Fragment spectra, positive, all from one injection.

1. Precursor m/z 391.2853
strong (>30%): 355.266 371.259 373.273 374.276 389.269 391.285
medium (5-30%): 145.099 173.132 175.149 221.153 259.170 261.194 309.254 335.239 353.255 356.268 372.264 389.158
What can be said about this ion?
Composition C24H39O4+; not identified further. RT = 367 s

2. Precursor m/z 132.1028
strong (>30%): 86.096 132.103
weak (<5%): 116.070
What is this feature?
Ion C6H14NO2+, likely [M+H]+ of C6H13NO2; structure open. RT = 330 s.
Assigned peaks: 86.096 = C5H12N+; 132.103 = C6H14NO2+ (precursor)
Candidates for C6H13NO2 [M+H]+, with the chance of each: Isoleucine, CCC(C)C(N)C(=O)O (0.30); Leucine, CC(C)CC(N)C(=O)O (0.05); not listed (0.65)

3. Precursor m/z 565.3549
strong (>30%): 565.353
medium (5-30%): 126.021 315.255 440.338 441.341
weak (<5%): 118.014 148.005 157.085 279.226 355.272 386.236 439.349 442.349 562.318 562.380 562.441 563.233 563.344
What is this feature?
Ion C27H53N2O8S+, likely [M+H]+ of C27H52N2O8S; structure open. This scan alone may not settle the call. RT = 333 s.
Assigned peaks: 118.014 = C3H4NO4+; 126.021 = C2H8NO3S+; 315.255 = C18H35O4+; 386.236 = C20H36NO4S+; 440.338 = C25H46NO5+; 565.353 = C27H53N2O8S+ (precursor)
Candidates for C27H52N2O8S [M+H]+, with the chance of each: C[N+](C)(C)CC(CC(=O)[O-])OC(=O)CCCCCCCCCCCCCCCCC(=O)NCCS(=O)(=O)O (in silico) (0.18); not listed (0.82)

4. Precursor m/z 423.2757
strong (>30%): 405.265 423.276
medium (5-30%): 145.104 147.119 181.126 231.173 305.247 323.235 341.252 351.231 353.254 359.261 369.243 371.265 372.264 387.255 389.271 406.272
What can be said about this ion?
Best ion formula, uncertain: C24H39O6+. RT = 336 s.
Assigned peaks: 147.119 = C11H15+; 231.173 = C16H23O+; 305.247 = C20H33O2+; 323.235 = C23H31O+; 341.252 = C23H33O2+; 351.231 = C24H31O2+; 359.261 = C23H35O3+; 369.243 = C24H33O3+; 387.255 = C24H35O4+; 405.265 = C24H37O5+; 423.276 = C24H39O6+ (precursor)

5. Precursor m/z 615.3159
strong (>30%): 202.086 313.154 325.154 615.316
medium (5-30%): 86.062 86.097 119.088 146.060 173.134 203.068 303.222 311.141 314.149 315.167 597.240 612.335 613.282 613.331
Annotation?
Best ion formula, uncertain: C33H44N4NaO6+. RT = 361 s.
Assigned peaks: 86.062 = C4H8NO+; 86.097 = C5H12N+; 146.060 = C9H8NO+; 173.134 = C13H17+; 615.316 = C33H44N4NaO6+ (precursor)
Candidates for C33H44N4O6 [M+Na]+, with the chance of each: Urobilinogen, CCC1=C(C)C(Cc2[nH]c(Cc3[nH]c(CC4NC(=O)C(C)=C4CC)c(C)c3CCC(=O)O)c(CCC(=O)O)c2C)NC1=O (0.47); not listed (0.53)

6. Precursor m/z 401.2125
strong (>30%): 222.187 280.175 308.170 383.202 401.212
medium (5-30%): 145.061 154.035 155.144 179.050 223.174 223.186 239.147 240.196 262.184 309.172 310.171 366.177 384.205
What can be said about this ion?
Ion C19H33N2O5S+, likely [M+H]+ of C19H32N2O5S; structure open. RT = 327 s.
Assigned peaks: 145.061 = C5H9N2O3+; 154.035 = C7H8NOS+; 155.144 = C10H19O+; 222.187 = C14H24NO+; 240.196 = C14H26NO2+; 280.175 = C16H26NOS+; 308.170 = C17H26NO2S+; 310.171 = C13H28NO5S+; 366.177 = C19H28NO4S+; 383.202 = C19H31N2O4S+; 401.212 = C19H33N2O5S+ (precursor)

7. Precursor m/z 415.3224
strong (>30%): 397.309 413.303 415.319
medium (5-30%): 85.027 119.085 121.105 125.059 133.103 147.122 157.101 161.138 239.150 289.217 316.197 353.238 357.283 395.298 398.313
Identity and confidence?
Composition C27H43O3+; not identified further. RT = 357 s

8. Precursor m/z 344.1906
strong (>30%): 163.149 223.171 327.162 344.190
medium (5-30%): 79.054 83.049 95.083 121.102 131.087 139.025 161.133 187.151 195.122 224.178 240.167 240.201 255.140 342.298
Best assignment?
Best ion formula, uncertain: C20H26NO4+. This scan alone may not settle the call. RT = 326 s.
Assigned peaks: 79.054 = C6H7+; 83.049 = C5H7O+; 121.102 = C9H13+; 131.087 = C10H11+; 161.133 = C12H17+; 163.149 = C12H19+; 187.151 = C14H19+; 223.171 = C14H23O2+; 255.140 = C17H19O2+; 327.162 = C20H23O4+; 344.190 = C20H26NO4+ (precursor)

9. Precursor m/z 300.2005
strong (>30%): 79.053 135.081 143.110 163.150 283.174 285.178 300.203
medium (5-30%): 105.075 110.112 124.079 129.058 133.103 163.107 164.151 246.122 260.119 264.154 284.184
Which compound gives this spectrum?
Best ion formula, uncertain: C16H30NO2S+. This scan alone may not settle the call. RT = 334 s

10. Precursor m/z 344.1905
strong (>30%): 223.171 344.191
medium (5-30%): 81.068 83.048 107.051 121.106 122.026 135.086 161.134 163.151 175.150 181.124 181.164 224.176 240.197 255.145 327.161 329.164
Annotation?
Best ion formula, uncertain: C20H26NO4+. This scan alone may not settle the call. RT = 324 s.
Assigned peaks: 83.048 = C5H7O+; 107.051 = C7H7O+; 161.134 = C12H17+; 175.150 = C13H19+; 181.124 = C11H17O2+; 223.171 = C14H23O2+; 327.161 = C20H23O4+

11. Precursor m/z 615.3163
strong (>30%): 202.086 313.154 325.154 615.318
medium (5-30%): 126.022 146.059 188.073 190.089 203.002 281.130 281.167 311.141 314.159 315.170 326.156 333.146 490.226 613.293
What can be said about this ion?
Ion C33H44N4NaO6+, likely [M+Na]+ of C33H44N4O6; structure open. RT = 357 s.
Assigned peaks: 188.073 = C11H10NO2+; 190.089 = C11H12NO2+; 281.167 = C18H21N2O+; 615.318 = C33H44N4NaO6+ (precursor)
Candidates for C33H44N4O6 [M+Na]+, with the chance of each: CCC1=C(C)C(Cc2[nH]c(Cc3[nH]c(CC4NC(=O)C(CC)=C4C)c(C)c3CCC(=O)O)c(CCC(=O)O)c2C)NC1=O (0.27); Urobilinogen, CCC1=C(C)C(Cc2[nH]c(Cc3[nH]c(CC4NC(=O)C(C)=C4CC)c(C)c3CCC(=O)O)c(CCC(=O)O)c2C)NC1=O (0.26); not listed (0.47)

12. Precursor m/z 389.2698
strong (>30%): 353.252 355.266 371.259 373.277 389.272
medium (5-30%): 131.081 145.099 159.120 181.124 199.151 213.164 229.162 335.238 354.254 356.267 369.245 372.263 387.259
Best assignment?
Composition C24H37O4+; not identified further. May be an in-source fragment. RT = 337 s

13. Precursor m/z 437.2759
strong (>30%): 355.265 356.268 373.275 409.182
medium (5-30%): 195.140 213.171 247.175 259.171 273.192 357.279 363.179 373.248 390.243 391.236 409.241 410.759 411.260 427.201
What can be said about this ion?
Precursor loses C2H4 to 409.241, C2H6O to 391.236. RT = 347 s

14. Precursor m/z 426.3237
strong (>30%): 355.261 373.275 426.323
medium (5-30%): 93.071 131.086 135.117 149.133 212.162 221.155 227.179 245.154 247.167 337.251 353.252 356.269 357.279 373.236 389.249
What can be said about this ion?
[M+NH4]+ of C24H40O5; a weak lead is cholic acid, CC(CCC(=O)O)C1CCC2C3C(O)CC4CC(O)CCC4(C)C3CC(O)C12C or something close to it. RT = 354 s.
Assigned peaks: 93.071 = C7H9+; 131.086 = C10H11+; 135.117 = C10H15+; 149.133 = C11H17+; 221.155 = C14H21O2+; 227.179 = C17H23+; 337.251 = C24H33O+; 355.261 = C24H35O2+; 373.275 = C24H37O3+; 426.323 = C24H44NO5+ (precursor)

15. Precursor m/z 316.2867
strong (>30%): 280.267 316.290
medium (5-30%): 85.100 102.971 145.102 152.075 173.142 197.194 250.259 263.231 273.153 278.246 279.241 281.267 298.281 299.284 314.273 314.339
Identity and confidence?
Best ion formula, uncertain: C18H38NO3+. RT = 364 s

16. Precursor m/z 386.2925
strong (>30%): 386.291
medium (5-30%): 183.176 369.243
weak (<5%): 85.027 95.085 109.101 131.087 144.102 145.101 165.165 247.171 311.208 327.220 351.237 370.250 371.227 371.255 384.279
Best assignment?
Best ion formula, uncertain: C21H40NO5+. This scan alone may not settle the call. RT = 354 s

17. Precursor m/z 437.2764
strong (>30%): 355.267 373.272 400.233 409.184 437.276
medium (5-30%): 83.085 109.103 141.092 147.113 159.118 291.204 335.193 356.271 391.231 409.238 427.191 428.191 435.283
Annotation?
Precursor loses C2H6O to 391.231. Fragments with one fitting formula: 109.103 C8H13+, 83.085 C6H11+. RT = 346 s

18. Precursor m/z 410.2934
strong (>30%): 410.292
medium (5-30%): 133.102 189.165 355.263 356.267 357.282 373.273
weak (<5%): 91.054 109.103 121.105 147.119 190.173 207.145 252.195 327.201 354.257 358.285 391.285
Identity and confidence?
Composition C23H40NO5+; not identified further. This scan alone may not settle the call. RT = 363 s

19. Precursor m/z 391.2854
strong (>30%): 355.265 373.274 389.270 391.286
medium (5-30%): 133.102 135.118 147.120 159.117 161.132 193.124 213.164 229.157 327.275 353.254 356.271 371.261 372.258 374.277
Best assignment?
Composition C24H39O4+; not identified further. RT = 363 s.
Assigned peaks: 133.102 = C10H13+; 135.118 = C10H15+; 159.117 = C12H15+; 161.132 = C12H17+; 193.124 = C12H17O2+; 213.164 = C16H21+; 355.265 = C24H35O2+; 373.274 = C24H37O3+; 391.286 = C24H39O4+ (precursor)

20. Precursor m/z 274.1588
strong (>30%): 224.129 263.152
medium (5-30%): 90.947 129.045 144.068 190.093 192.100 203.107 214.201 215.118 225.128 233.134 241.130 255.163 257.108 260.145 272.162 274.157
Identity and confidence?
No confident match or formula. RT = 325 s

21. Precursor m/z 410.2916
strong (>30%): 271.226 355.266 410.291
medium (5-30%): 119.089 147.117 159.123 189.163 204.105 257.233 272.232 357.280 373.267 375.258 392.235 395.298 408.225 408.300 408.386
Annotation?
Best ion formula, uncertain: C23H40NO5+. RT = 367 s

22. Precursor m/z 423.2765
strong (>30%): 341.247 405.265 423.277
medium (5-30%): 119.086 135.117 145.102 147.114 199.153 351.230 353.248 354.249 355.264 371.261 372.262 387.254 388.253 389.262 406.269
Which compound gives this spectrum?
Best ion formula, uncertain: C24H39O6+. RT = 332 s.
Assigned peaks: 119.086 = C9H11+; 135.117 = C10H15+; 145.102 = C11H13+; 341.247 = C23H33O2+; 351.230 = C24H31O2+; 387.254 = C24H35O4+; 405.265 = C24H37O5+; 423.277 = C24H39O6+ (precursor)

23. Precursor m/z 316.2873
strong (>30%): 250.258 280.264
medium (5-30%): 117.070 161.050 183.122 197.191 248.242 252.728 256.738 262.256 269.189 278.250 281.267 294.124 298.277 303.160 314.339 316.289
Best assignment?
Best ion formula, uncertain: C18H38NO3+. RT = 363 s.
Assigned peaks: 117.070 = C9H9+; 197.191 = C13H25O+; 262.256 = C18H32N+; 280.264 = C18H34NO+; 298.277 = C18H36NO2+; 316.289 = C18H38NO3+ (precursor)

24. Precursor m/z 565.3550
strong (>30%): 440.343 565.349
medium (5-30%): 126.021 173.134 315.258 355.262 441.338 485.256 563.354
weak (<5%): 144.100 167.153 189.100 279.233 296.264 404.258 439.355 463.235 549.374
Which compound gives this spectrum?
Ion C27H53N2O8S+, likely [M+H]+ of C27H52N2O8S; structure open. This scan alone may not settle the call. RT = 335 s.
Assigned peaks: 173.134 = C13H17+; 279.233 = C18H31O2+; 315.258 = C18H35O4+; 439.355 = C25H47N2O4+; 440.343 = C25H46NO5+; 463.235 = C22H39O8S+; 565.349 = C27H53N2O8S+ (precursor)
Candidates for C27H52N2O8S [M+H]+, with the chance of each: C[N+](C)(C)CC(CC(=O)[O-])OC(=O)CCCCCCCCCCCCCCCCC(=O)NCCS(=O)(=O)O (in silico) (0.16); not listed (0.84)

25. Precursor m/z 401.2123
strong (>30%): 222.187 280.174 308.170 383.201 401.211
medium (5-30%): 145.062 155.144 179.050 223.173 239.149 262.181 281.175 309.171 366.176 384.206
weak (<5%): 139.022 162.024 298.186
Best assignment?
Ion C19H33N2O5S+, likely [M+H]+ of C19H32N2O5S; structure open. RT = 326 s.
Assigned peaks: 139.022 = C7H7OS+; 145.062 = C5H9N2O3+; 155.144 = C10H19O+; 162.024 = C5H8NO3S+; 222.187 = C14H24NO+; 223.173 = C14H23O2+; 239.149 = C14H23OS+; 262.181 = C16H24NO2+; 280.174 = C16H26NOS+; 298.186 = C16H28NO2S+; 308.170 = C17H26NO2S+; 366.176 = C19H28NO4S+; 383.201 = C19H31N2O4S+; 401.211 = C19H33N2O5S+ (precursor)

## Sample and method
Organism: Mus musculus
MS platform: maXis
Study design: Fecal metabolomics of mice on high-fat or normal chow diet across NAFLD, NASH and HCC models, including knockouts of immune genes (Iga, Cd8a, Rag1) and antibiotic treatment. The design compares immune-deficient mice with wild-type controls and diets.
This injection: health: NASH, obese, no b or t cells; method: reverse phase C18, ESI positive, maXis Impact HD; treatment: high-fat diet; material: feces; extract: ethanol-water (9:1); strain: C57Bl/6; antibiotics: none; time: 6 months
Title: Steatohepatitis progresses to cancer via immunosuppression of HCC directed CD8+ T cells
